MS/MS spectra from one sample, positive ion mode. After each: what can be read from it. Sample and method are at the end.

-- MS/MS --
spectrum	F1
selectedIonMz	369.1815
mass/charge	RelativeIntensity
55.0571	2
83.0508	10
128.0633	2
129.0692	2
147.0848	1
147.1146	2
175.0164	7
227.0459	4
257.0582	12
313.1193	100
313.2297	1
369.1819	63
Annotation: Formula candidates: C19H30O5P+ (score 0.66, explains 68%); C24H26NaO2+ (score 0.12, explains 72%). The first would be C19H29O5P as [M+H]+. If C19H30O5P+: fragments: 313.1193 C15H22O5P+, 257.0582 C11H14O5P+, 227.0459 C10H12O4P+, 175.0164 C6H8O4P+. Mass differences fit C4H8 to 313.1193. Retention time: 0.8 min.

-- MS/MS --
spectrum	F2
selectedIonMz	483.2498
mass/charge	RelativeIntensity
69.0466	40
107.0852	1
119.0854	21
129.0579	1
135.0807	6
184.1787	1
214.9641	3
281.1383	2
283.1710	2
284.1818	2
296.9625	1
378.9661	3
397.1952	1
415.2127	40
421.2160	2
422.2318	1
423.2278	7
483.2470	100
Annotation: Mass differences fit C2H4O2 to 423.2278. Small ions: 119.0854 C9H11+. Retention time: 0.8 min.

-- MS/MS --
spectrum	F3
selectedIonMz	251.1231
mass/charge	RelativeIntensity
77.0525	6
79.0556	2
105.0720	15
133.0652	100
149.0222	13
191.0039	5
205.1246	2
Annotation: Formula candidates: C9H19N2O6+ (score 0.12, explains 40%). Retention time: 0.9 min.

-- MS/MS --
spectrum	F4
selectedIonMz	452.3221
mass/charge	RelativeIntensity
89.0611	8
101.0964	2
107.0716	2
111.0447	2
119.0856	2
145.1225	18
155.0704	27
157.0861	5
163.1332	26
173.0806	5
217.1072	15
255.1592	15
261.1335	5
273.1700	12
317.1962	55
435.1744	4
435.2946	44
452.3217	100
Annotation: Composition C22H46NO8+; not identified further. Retention time: 0.9 min.
Fragment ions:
  111.0447 = C6H7O2+
  145.1225 = C8H17O2+
  155.0704 = C8H11O3+
  157.0861 = C8H13O3+
  163.1332 = C8H19O3+
  173.0806 = C8H13O4+
  217.1072 = C10H17O5+
  435.2946 = C22H43O8+ loss of NH3
  452.3217 = C22H46NO8+ precursor

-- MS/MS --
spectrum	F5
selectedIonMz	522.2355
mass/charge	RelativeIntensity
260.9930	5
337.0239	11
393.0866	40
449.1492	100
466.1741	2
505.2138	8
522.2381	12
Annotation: Formula candidates: C23H40NO10S+ (score 0.42, explains 100%). Retention time: 0.9 min.

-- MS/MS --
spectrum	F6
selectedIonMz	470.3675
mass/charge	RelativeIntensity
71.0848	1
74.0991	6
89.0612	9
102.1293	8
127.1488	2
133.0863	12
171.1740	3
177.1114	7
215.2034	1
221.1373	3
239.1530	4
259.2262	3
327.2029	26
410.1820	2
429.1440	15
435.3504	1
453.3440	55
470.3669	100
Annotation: C23H52NO8+; most likely C23H48O8 as [M+NH4]+. No structure assigned. Retention time: 0.9 min.
Fragment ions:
  133.0863 = C6H13O3+
  171.1740 = C11H23O+
  177.1114 = C8H17O4+
  221.1373 = C10H21O5+
  327.2029 = C14H31O8+
  453.3440 = C23H49O8+ loss of NH3
  470.3669 = C23H52NO8+ precursor
Ranked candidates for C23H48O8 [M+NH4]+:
  CCCCCCCCCOCCOCCOCCOCCOCCOCCOCCO 0.38
  other 0.62

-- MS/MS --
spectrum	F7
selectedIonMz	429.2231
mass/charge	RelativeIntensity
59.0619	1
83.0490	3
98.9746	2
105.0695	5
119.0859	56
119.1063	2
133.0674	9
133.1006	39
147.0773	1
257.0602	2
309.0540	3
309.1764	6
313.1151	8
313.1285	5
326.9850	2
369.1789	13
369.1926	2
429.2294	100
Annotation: Formula candidates: C21H37N2O3S2+ (score 0.12, explains 78%). Small ions: 133.1006 C10H13+, 119.0859 C9H11+, 105.0695 C8H9+. Retention time: 0.8 min.

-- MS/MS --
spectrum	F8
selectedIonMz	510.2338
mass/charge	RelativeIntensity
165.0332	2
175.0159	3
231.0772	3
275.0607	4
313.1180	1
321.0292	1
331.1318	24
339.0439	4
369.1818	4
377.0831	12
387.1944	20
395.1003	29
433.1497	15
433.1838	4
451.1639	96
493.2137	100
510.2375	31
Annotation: C22H42NO8P2+; most likely C22H38O8P2 as [M+NH4]+. No structure assigned. Retention time: 0.8 min.
Fragment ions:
  369.1818 = C19H30O5P+
  395.1003 = C15H25O8P2+
  451.1639 = C19H33O8P2+ loss of C3H9N
  493.2137 = C22H39O8P2+ loss of NH3
  510.2375 = C22H42NO8P2+ precursor

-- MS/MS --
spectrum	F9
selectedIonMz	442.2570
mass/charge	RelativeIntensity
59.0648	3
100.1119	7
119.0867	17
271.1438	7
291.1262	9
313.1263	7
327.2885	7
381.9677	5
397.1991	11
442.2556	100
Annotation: Mass differences fit C2H7N to 397.1991. Small ions: 100.1119 C6H14N+. Retention time: 1.0 min.

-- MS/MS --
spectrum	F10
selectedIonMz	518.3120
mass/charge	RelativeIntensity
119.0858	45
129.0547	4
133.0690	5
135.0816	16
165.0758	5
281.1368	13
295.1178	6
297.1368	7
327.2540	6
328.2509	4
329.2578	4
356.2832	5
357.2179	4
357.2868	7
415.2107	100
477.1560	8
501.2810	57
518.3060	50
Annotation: Small ions: 135.0816 C9H11O+, 119.0858 C9H11+. Retention time: 0.8 min.

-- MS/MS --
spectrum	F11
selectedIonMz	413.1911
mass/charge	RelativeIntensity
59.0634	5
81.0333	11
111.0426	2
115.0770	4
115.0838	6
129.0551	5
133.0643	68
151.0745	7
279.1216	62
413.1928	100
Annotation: Formula candidates: C19H29N2O8+ (score 0.19, explains 75%). Small ions: 129.0551 C6H9O3+. Retention time: 0.9 min.

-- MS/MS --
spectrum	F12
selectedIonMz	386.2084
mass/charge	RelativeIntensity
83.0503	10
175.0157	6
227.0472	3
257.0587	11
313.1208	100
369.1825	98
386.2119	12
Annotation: Best ion formula, uncertain: C19H33NO5P+. Retention time: 0.8 min.
Fragment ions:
  175.0157 = C6H8O4P+
  257.0587 = C11H14O5P+
  313.1208 = C15H22O5P+ loss of C4H11N
  369.1825 = C19H30O5P+ loss of NH3
  386.2119 = C19H33NO5P+ precursor

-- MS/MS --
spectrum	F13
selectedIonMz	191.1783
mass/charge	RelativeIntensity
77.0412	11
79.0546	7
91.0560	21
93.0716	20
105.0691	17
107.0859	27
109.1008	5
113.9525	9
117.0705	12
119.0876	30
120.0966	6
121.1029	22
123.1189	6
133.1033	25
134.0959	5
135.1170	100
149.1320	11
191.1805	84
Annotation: Formula candidates: C14H23+ (score 0.31, explains 37%). Mass differences fit C3H6 to 149.1320, C4H8 to 135.1170. Small ions: 149.1320 C11H17+, 135.1170 C10H15+, 109.1008 C8H13+, 107.0859 C8H11+, 79.0546 C6H7+. Retention time: 0.9 min.

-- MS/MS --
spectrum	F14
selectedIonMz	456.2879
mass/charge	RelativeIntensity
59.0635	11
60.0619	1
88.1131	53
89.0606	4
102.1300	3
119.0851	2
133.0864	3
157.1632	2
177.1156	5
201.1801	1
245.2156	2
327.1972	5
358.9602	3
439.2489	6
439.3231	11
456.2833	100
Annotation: Formula candidates: C31H38NO2+ (score 0.34, explains 56%). Small ions: 133.0864 C6H13O3+, 89.0606 C4H9O2+, 88.1131 C5H14N+. Retention time: 0.8 min.

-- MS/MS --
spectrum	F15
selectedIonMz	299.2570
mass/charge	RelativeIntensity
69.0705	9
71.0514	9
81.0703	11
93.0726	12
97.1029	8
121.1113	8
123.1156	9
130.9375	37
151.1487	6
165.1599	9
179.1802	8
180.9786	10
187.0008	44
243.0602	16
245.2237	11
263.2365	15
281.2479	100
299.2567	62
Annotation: Best ion formula, uncertain: C18H35O3+. A better scan would help confirm this. Retention time: 0.9 min.

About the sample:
Source: Homo sapiens
Material: vitreous body
Clinical group: retinal detachment
Method: positive mode
Study: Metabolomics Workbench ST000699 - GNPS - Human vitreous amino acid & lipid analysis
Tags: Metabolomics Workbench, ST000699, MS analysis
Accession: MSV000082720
